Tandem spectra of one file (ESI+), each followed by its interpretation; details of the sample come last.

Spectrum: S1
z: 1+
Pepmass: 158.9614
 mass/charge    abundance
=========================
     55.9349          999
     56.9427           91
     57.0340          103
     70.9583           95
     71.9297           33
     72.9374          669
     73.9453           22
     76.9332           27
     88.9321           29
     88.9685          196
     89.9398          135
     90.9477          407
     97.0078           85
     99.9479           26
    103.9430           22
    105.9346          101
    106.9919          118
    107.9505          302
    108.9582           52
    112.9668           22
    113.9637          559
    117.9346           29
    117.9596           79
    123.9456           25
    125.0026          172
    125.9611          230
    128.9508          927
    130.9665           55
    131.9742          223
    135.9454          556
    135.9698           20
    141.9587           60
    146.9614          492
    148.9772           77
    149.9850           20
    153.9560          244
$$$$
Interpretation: Reads as inorganic or metal-containing ion. Observed at 1.2 min.

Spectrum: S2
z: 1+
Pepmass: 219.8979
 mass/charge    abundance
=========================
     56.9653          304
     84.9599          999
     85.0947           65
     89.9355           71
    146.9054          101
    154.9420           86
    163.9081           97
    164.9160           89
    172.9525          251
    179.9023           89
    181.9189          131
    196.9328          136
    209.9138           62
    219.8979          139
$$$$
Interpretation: Reads as inorganic or metal-containing ion. Observed at 1.1 min.

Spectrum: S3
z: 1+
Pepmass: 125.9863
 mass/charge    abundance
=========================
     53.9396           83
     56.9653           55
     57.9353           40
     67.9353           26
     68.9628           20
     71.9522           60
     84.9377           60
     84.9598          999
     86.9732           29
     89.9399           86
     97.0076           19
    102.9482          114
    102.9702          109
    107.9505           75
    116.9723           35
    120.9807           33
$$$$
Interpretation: Reads as inorganic or metal-containing ion. Observed at 1.1 min.

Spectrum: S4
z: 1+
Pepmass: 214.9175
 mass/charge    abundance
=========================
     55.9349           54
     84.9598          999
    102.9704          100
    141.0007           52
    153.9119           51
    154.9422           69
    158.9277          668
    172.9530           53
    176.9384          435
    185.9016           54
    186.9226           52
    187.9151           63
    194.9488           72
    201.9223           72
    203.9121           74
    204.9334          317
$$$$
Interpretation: Reads as inorganic or metal-containing ion. Observed at 1.1 min.

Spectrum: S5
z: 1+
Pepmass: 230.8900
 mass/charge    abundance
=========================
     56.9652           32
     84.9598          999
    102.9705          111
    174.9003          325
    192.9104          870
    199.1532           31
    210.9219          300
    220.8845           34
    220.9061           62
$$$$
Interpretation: Reads as inorganic or metal-containing ion. Observed at 1.4 min.

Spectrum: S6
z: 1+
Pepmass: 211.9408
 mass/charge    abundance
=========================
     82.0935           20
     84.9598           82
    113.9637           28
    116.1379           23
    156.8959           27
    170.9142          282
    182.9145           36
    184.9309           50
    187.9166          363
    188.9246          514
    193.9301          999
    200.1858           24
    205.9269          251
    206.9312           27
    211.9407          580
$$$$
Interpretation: Reads as inorganic or metal-containing ion. Observed at 1.1 min.

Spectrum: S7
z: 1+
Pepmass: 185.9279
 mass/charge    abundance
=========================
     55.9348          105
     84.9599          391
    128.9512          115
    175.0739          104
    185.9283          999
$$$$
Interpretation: Reads as inorganic or metal-containing ion. Observed at 1.4 min.

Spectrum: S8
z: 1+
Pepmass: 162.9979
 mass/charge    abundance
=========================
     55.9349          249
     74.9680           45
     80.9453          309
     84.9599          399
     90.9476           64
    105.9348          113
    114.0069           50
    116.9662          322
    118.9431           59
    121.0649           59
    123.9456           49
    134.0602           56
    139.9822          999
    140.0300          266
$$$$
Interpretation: Reads as inorganic or metal-containing ion. Observed at 1.4 min.

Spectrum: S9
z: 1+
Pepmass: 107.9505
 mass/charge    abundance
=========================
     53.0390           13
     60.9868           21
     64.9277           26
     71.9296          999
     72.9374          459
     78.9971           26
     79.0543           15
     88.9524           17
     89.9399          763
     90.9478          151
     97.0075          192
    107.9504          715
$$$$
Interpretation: Reads as inorganic or metal-containing ion. Observed at 1.3 min.

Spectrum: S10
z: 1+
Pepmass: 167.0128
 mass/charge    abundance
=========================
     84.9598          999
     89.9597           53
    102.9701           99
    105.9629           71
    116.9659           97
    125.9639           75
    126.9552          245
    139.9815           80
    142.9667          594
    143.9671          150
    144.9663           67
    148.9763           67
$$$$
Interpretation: Reads as inorganic or metal-containing ion. Observed at 1.2 min.

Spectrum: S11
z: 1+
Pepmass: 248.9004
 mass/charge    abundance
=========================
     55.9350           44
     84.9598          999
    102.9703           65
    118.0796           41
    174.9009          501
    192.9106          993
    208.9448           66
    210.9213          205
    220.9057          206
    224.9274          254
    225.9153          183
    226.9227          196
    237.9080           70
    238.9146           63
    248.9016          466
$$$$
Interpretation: Reads as inorganic or metal-containing ion. Observed at 1.2 min.

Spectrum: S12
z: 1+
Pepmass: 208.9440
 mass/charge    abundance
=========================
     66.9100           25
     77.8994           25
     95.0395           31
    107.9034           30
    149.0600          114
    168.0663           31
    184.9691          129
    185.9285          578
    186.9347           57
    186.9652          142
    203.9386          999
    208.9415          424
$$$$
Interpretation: Reads as inorganic or metal-containing ion. Observed at 1.4 min.

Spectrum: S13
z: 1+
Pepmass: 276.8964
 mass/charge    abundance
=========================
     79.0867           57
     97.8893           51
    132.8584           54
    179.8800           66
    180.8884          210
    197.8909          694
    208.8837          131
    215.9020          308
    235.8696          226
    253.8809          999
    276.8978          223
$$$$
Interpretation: Reads as inorganic or metal-containing ion. Observed at 1.1 min.

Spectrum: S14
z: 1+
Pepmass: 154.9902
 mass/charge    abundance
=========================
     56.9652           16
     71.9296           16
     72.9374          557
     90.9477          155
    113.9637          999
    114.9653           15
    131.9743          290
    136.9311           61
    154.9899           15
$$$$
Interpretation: Reads as inorganic or metal-containing ion. Observed at 1.2 min.

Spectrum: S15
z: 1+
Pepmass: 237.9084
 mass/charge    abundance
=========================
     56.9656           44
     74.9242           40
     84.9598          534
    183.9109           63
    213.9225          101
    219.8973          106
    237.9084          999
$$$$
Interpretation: Reads as inorganic or metal-containing ion. Observed at 1.1 min.

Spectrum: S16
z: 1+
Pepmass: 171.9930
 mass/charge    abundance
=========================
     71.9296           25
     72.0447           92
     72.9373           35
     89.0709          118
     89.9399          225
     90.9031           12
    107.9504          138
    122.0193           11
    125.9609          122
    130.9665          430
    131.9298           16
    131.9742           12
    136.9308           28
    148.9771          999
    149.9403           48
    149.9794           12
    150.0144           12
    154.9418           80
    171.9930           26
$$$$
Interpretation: Reads as inorganic or metal-containing ion. Observed at 1.1 min.

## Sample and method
Species: Mus musculus
Acquired on: Q Exactive
Study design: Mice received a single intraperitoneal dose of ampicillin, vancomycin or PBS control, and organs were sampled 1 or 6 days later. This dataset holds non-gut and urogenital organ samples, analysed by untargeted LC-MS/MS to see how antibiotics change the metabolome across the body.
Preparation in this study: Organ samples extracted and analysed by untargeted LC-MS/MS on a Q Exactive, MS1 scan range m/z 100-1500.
Sample: sex: female; material: lung
Title: ABX 3D Mouse Plates 22-28
